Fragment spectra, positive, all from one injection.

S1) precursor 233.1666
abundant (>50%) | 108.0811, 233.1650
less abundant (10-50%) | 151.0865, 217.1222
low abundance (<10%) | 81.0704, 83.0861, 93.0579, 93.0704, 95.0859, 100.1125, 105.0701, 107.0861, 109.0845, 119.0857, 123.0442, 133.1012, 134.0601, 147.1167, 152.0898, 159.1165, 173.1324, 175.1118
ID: C14H21N2O+; most likely C14H20N2O as [M+H]+. No structure assigned. Elutes at 262 s.
Peak assignments: 233.1650: C14H21N2O+ (precursor); 175.1118: C12H15O+ loss of C2H6N2; 173.1324: C13H17+ loss of CH4N2O; 159.1165: C12H15+ loss of C2H6N2O; 151.0865: C8H11N2O+ loss of C6H10; 134.0601: C8H8NO+ loss of C6H13N; 133.1012: C10H13+ loss of C4H8N2O; 119.0857: C9H11+ loss of C5H10N2O; 108.0811: C7H10N+ loss of C7H11NO; 107.0861: C8H11+ loss of C6H10N2O; 105.0701: C8H9+ loss of C6H12N2O; 100.1125: C6H14N+ loss of C8H7NO; 95.0859: C7H11+ loss of C7H10N2O; 83.0861: C6H11+ loss of C8H10N2O; 81.0704: C6H9+ loss of C8H12N2O

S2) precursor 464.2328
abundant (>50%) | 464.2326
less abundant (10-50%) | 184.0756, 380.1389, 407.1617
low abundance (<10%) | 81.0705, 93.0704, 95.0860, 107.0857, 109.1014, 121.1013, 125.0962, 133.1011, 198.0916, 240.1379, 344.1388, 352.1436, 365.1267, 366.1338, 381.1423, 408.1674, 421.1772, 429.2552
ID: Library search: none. Formula candidates: C30H30N3O2+ (81% of fragment height); C21H38NO8S+ (90% of fragment height). By mass alone: 133.1011 C10H13+, 125.0962 C8H13O+, 121.1013 C9H13+, 109.1014 C8H13+, 107.0857 C8H11+, 95.0860 C7H11+, 93.0704 C7H9+, 81.0705 C6H9+. Elutes at 262 s.

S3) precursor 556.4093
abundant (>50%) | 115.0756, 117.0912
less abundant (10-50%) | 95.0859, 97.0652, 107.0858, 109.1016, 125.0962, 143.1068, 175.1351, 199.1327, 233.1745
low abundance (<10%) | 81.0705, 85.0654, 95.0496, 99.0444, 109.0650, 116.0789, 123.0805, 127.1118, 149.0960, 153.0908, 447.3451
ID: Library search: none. Formula candidates: C33H54N3O4+ (100% of fragment height). By mass alone: 149.0960 C10H13O+, 143.1068 C8H15O2+, 127.1118 C8H15O+, 125.0962 C8H13O+, 123.0805 C8H11O+, 117.0912 C6H13O2+, 115.0756 C6H11O2+, 109.1016 C8H13+, 109.0650 C7H9O+, 107.0858 C8H11+, 99.0444 C5H7O2+, 97.0652 C6H9O+, 95.0859 C7H11+, 95.0496 C6H7O+, 85.0654 C5H9O+, 81.0705 C6H9+. Elutes at 262 s.

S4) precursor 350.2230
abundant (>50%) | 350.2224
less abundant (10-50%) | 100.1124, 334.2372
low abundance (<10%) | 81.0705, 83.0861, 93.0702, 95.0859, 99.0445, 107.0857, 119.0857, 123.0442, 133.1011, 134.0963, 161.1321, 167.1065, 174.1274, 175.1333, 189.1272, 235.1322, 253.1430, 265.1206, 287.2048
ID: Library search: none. No confident formula. By mass alone: 174.1274 C12H16N+, 161.1321 C12H17+, 134.0963 C9H12N+, 133.1011 C10H13+, 123.0442 C7H7O2+, 119.0857 C9H11+, 107.0857 C8H11+, 100.1124 C6H14N+, 99.0445 C5H7O2+, 95.0859 C7H11+, 93.0702 C7H9+, 83.0861 C6H11+, 81.0705 C6H9+. Elutes at 263 s.

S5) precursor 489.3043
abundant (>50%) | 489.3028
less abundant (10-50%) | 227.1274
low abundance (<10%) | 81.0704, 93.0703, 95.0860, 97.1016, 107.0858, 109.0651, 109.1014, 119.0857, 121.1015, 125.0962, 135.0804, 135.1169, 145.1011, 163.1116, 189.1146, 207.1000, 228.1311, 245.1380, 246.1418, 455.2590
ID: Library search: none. No confident formula. By mass alone: 163.1116 C11H15O+, 145.1011 C11H13+, 135.1169 C10H15+, 135.0804 C9H11O+, 125.0962 C8H13O+, 121.1015 C9H13+, 119.0857 C9H11+, 109.1014 C8H13+, 109.0651 C7H9O+, 107.0858 C8H11+, 97.1016 C7H13+, 95.0860 C7H11+, 93.0703 C7H9+, 81.0704 C6H9+. Elutes at 263 s.

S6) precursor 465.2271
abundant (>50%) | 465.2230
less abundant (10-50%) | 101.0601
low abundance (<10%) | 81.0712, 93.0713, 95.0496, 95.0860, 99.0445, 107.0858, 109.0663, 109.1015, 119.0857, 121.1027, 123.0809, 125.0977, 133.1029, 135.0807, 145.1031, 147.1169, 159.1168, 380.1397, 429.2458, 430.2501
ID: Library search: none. No confident formula. By mass alone: 159.1168 C12H15+, 147.1169 C11H15+, 135.0807 C9H11O+, 123.0809 C8H11O+, 119.0857 C9H11+, 109.1015 C8H13+, 107.0858 C8H11+, 101.0601 C5H9O2+, 99.0445 C5H7O2+, 95.0860 C7H11+, 95.0496 C6H7O+. Elutes at 264 s.

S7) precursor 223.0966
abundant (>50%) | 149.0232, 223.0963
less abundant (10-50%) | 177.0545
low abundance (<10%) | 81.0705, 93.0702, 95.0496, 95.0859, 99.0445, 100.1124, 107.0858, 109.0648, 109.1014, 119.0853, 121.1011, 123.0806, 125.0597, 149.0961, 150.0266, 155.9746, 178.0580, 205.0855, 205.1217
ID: Likely Diethyl phthalate, CCOC(=O)c1ccccc1C(=O)OCC (C12H14O4, [M+H]+). Elutes at 264 s.
Peak assignments: 223.0963: C12H15O4+ (precursor); 205.0855: C12H13O3+ loss of H2O; 177.0545: C10H9O3+ loss of C2H6O; 149.0232: C8H5O3+ loss of C4H10O; 125.0597: C7H9O2+ loss of C5H6O2; 95.0859: C7H11+ loss of C5H4O4
Chance of each structure for C12H14O4 [M+H]+: Diethyl phthalate, CCOC(=O)c1ccccc1C(=O)OCC, p=0.81; other, p=0.19

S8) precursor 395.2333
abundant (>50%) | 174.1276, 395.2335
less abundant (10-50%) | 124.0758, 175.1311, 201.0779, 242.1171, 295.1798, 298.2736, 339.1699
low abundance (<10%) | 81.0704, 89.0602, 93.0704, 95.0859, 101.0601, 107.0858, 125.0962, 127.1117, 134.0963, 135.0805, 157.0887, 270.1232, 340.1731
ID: Tentative composition C24H31N2O3+. Elutes at 265 s.
Peak assignments: 395.2335: C24H31N2O3+ (precursor); 339.1699: C20H23N2O3+ loss of C4H8; 295.1798: C19H23N2O+ loss of C5H8O2; 242.1171: C15H16NO2+ loss of C9H15NO; 201.0779: C12H11NO2+•; 174.1276: C12H16N+; 157.0887: C11H11N+•; 135.0805: C9H11O+; 134.0963: C9H12N+; 127.1117: C8H15O+; 125.0962: C8H13O+; 124.0758: C7H10NO+; 107.0858: C8H11+; 101.0601: C5H9O2+; 95.0859: C7H11+; 93.0704: C7H9+; 81.0704: C6H9+

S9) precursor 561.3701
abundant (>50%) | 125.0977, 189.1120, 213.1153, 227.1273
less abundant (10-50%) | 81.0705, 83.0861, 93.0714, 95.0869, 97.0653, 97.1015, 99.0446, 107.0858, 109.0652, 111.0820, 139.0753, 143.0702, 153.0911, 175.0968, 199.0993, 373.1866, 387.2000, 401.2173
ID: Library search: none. No confident formula. By mass alone: 143.0702 C7H11O3+, 109.0652 C7H9O+, 107.0858 C8H11+, 99.0446 C5H7O2+, 97.1015 C7H13+, 97.0653 C6H9O+, 83.0861 C6H11+, 81.0705 C6H9+. Elutes at 265 s.

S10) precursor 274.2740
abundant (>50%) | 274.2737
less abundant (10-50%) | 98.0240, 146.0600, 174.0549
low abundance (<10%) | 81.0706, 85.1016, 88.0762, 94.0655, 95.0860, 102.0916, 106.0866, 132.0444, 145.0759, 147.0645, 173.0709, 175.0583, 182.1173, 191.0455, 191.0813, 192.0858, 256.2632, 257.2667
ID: Composition C16H36NO2+; not identified further. Elutes at 265 s.

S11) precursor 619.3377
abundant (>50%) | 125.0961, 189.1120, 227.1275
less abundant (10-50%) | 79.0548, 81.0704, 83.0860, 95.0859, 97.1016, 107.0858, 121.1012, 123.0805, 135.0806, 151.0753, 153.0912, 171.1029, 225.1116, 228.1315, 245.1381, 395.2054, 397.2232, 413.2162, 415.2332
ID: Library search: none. No confident formula. By mass alone: 135.0806 C9H11O+, 125.0961 C8H13O+, 123.0805 C8H11O+, 121.1012 C9H13+, 107.0858 C8H11+, 97.1016 C7H13+, 95.0859 C7H11+, 83.0860 C6H11+, 81.0704 C6H9+, 79.0548 C6H7+. Elutes at 266 s.

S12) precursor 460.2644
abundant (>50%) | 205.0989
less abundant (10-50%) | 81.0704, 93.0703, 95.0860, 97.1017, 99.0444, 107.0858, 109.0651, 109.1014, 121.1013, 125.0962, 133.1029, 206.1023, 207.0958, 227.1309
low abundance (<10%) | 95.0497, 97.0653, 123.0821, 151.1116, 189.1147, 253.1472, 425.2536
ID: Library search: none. No confident formula. By mass alone: 151.1116 C10H15O+, 125.0962 C8H13O+, 121.1013 C9H13+, 109.1014 C8H13+, 109.0651 C7H9O+, 107.0858 C8H11+, 99.0444 C5H7O2+, 97.1017 C7H13+, 97.0653 C6H9O+, 95.0860 C7H11+, 95.0497 C6H7O+, 93.0703 C7H9+, 81.0704 C6H9+. Elutes at 266 s.

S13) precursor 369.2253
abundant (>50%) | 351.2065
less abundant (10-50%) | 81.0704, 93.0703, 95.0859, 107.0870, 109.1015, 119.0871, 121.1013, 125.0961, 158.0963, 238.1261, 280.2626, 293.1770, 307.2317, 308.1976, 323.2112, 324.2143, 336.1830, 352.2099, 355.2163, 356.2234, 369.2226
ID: Tentative composition C20H33O6+. This scan alone may not settle the call. Some main peaks are unassigned, so the spectrum may be mixed. Elutes at 267 s.

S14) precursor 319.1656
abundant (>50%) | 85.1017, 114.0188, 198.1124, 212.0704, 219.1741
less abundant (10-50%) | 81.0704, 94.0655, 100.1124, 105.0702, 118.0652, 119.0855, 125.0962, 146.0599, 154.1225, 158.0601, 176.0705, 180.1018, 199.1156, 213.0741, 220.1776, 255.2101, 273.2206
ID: Tentative composition C17H23N2O4+. The call may need more than this one scan. Elutes at 268 s.
Peak assignments: 219.1741: C15H23O+ loss of C2N2O3; 198.1124: C10H16NO3+ loss of C7H7NO; 180.1018: C10H14NO2+ loss of C7H9NO2; 176.0705: C10H10NO2+ loss of C7H13NO2; 158.0601: C10H8NO+ loss of C7H15NO3; 154.1225: C9H16NO+ loss of C8H7NO3; 146.0599: C9H8NO+ loss of C8H15NO3; 125.0962: C8H13O+ loss of C9H10N2O3; 119.0855: C9H11+; 118.0652: C8H8N+; 114.0188: C4H4NO3+; 105.0702: C8H9+; 100.1124: C6H14N+; 94.0655: C6H8N+; 85.1017: C6H13+; 81.0704: C6H9+

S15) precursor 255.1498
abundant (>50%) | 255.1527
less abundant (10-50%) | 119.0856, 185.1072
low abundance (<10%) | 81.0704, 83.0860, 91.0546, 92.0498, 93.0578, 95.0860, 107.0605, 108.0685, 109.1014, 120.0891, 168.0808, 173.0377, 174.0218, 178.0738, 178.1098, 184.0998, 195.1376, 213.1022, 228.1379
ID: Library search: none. Formula candidates: C16H19N2O+ (82% of fragment height). Precursor loses HCN to 228.1379, C3H6 to 213.1022. By mass alone: 119.0856 C9H11+, 109.1014 C8H13+, 107.0605 C6H7N2+, 95.0860 C7H11+, 92.0498 C6H6N+, 91.0546 C7H7+, 83.0860 C6H11+, 81.0704 C6H9+. Commonly read as 91.0546 (benzyl or tropylium), though other structures fit. Elutes at 269 s.

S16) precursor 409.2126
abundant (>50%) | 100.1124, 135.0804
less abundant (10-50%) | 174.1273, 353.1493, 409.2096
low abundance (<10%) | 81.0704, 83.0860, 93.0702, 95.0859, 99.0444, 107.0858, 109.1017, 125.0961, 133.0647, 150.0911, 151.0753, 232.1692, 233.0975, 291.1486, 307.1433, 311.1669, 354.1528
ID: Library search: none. Formula candidates: C24H29N2O4+ (92% of fragment height). Precursor loses C4H8 to 353.1493. By mass alone: 174.1273 C12H16N+, 135.0804 C9H11O+, 107.0858 C8H11+, 100.1124 C6H14N+, 95.0859 C7H11+, 93.0702 C7H9+, 83.0860 C6H11+, 81.0704 C6H9+. Elutes at 269 s.

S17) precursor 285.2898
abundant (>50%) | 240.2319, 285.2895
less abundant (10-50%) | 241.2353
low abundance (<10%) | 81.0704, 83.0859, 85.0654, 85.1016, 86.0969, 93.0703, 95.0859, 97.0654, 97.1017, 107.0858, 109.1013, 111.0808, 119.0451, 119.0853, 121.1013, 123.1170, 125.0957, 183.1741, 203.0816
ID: [M+H]+ of C17H36N2O; probably N-[3-(Dimethylamino)propyl]dodecanamide, CCCCCCCCCCCC(=O)NCCCN(C)C or a near isomer. Likely class: Fatty Acyls. Elutes at 269 s.
Peak assignments: 285.2895: C17H37N2O+ (precursor); 240.2319: C15H30NO+ loss of C2H7N; 109.1013: C8H13+ loss of C9H24N2O; 95.0859: C7H11+ loss of C10H26N2O; 93.0703: C7H9+ loss of C10H28N2O; 81.0704: C6H9+
Chance of each structure for C17H36N2O [M+H]+: N-[3-(Dimethylamino)propyl]dodecanamide, CCCCCCCCCCCC(=O)NCCCN(C)C, p=0.85; other, p=0.15

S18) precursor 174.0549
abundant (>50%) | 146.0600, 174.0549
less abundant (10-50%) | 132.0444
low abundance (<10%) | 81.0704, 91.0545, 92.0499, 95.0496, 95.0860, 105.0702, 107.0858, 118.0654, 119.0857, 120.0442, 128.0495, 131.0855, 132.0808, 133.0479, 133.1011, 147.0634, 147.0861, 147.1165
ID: C10H8NO2+; most likely C10H7NO2 as [M+H]+. No structure assigned. Elutes at 269 s.
Peak assignments: 174.0549: C10H8NO2+ (precursor); 146.0600: C9H8NO+ loss of CO; 132.0444: C8H6NO+ loss of C2H2O; 128.0495: C9H6N+ loss of CH2O2; 118.0654: C8H8N+ loss of C2O2
Chance of each structure for C10H7NO2 [M+H]+: N-Phenylmaleimide, O=C1C=CC(=O)N1c1ccccc1, p=0.10; other, p=0.90

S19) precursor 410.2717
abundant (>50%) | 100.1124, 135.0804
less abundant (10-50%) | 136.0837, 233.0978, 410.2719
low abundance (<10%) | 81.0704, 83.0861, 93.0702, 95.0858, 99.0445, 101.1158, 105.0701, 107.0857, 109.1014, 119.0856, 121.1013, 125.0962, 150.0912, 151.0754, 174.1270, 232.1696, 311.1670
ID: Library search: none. Formula candidates: C23H40NO3S+ (85% of fragment height). If right, neutral C23H39NO3S, [M+H]+. Assuming C23H40NO3S+: assigned ions: 311.1670 C17H27O3S+, 232.1696 C15H22NO+, 174.1270 C12H16N+, 151.0754 C9H11O2+, 150.0912 C9H12NO+, 135.0804 C9H11O+, 121.1013 C9H13+, 119.0856 C9H11+, 109.1014 C8H13+, 107.0857 C8H11+, 105.0701 C8H9+, 100.1124 C6H14N+, 99.0445 C5H7O2+, 95.0858 C7H11+, 93.0702 C7H9+, 83.0861 C6H11+, 81.0704 C6H9+. Elutes at 269 s.

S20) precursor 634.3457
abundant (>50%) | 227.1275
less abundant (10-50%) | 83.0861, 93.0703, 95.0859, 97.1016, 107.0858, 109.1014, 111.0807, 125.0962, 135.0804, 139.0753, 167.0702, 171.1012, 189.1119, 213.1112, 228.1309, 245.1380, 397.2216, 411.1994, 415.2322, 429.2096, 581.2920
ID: Tentative composition C30H52NO13+. Elutes at 270 s.
Peak assignments: 415.2322: C21H35O8+; 411.1994: C21H31O8+; 397.2216: C21H33O7+; 245.1380: C12H21O5+; 227.1275: C12H19O4+; 213.1112: C11H17O4+; 189.1119: C9H17O4+; 171.1012: C9H15O3+; 167.0702: C9H11O3+; 139.0753: C8H11O2+; 135.0804: C9H11O+; 125.0962: C8H13O+; 111.0807: C7H11O+; 109.1014: C8H13+; 107.0858: C8H11+; 97.1016: C7H13+; 95.0859: C7H11+; 93.0703: C7H9+; 83.0861: C6H11+

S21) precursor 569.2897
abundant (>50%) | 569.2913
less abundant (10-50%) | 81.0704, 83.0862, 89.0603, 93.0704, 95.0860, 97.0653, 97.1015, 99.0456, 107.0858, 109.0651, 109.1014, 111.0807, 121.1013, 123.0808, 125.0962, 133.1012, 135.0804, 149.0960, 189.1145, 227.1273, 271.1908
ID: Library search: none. Formula candidates: C36H41O6+ (90% of fragment height). Assuming C36H41O6+: fragments: 271.1908 C15H27O4+, 227.1273 C12H19O4+, 149.0960 C10H13O+, 135.0804 C9H11O+, 133.1012 C10H13+, 125.0962 C8H13O+, 123.0808 C8H11O+, 121.1013 C9H13+, 111.0807 C7H11O+, 109.1014 C8H13+, 109.0651 C7H9O+, 107.0858 C8H11+, 97.1015 C7H13+, 97.0653 C6H9O+, 95.0860 C7H11+, 93.0704 C7H9+, 83.0862 C6H11+, 81.0704 C6H9+. Elutes at 270 s.

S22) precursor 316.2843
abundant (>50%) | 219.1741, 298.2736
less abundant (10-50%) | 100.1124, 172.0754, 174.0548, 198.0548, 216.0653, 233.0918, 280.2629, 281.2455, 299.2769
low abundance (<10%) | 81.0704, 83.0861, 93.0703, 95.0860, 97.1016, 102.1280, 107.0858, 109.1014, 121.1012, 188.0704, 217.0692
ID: C18H38NO3+; most likely C18H37NO3 as [M+H]+. No structure assigned. Some main peaks are unassigned, so the spectrum may be mixed. Elutes at 270 s.

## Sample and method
Species named by the depositors: Bike
Acquired on: Q Exactive
Preparation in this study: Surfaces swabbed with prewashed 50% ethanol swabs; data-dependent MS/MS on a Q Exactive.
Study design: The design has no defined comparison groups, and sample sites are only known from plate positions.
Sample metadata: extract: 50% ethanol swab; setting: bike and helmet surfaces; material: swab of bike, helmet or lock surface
Project: Wide MS Course Human Habitat Group 1
